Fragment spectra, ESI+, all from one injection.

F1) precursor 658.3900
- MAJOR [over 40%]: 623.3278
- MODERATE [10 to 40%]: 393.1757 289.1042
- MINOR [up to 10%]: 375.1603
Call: The ion is C37H56NO9+. A better scan would help confirm this. Much of the strong signal is not assigned to this ion. Elutes at 18.6 min.

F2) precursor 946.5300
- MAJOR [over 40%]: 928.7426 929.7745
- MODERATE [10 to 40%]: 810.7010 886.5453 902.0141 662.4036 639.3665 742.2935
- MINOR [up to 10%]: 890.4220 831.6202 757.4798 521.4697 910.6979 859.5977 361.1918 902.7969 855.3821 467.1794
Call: Tentative composition C47H80NO18+. Much of the strong signal is not assigned to this ion. Elutes at 18.6 min.

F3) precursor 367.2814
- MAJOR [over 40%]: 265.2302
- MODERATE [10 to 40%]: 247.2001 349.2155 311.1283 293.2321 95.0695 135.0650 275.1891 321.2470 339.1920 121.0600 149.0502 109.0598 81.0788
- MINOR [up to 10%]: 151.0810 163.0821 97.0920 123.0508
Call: Tentative composition C22H39O4+. A better scan would help confirm this. Much of the strong signal is not assigned to this ion. Elutes at 18.7 min.

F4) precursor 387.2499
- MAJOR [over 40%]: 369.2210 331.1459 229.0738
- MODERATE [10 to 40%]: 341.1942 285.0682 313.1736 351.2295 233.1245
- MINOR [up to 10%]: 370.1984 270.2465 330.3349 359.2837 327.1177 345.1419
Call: Tentative composition C24H35O4+. Much of the strong signal is not assigned to this ion. Elutes at 19.0 min.

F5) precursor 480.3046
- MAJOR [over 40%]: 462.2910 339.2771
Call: Tentative composition C23H47NO7P+. A better scan would help confirm this. Elutes at 19.1 min.

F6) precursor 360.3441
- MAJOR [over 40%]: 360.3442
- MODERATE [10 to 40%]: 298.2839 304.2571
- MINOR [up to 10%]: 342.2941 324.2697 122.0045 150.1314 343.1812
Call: Tentative composition C21H46NO3+. A better scan would help confirm this. Elutes at 19.2 min.

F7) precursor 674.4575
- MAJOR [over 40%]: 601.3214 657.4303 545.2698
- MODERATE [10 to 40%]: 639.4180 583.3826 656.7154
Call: Tentative composition C39H64NO8+. A better scan would help confirm this. Much of the strong signal is not assigned to this ion. Elutes at 19.3 min.

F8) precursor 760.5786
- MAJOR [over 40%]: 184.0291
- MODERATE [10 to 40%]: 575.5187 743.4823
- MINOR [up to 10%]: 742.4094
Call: The ion is C42H83NO8P+. A better scan would help confirm this. (p = 0.90). Elutes at 19.3 min.

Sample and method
Source: Homo sapiens
Acquired on: LTQ Orbitrap Velos
Preparation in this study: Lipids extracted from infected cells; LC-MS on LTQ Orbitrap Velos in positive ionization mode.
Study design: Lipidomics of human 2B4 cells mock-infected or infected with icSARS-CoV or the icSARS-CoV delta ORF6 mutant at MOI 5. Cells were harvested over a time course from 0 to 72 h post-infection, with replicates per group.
This injection: time: 60 h post-infection; material: cells; treatment: icSARS-CoV delta ORF6 mutant infection; strain: 2B4; dose: MOI 5; method: lipidomics, positive ionization, LTQ Orbitrap Velos
Title: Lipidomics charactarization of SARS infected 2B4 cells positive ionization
Keywords: proteomics
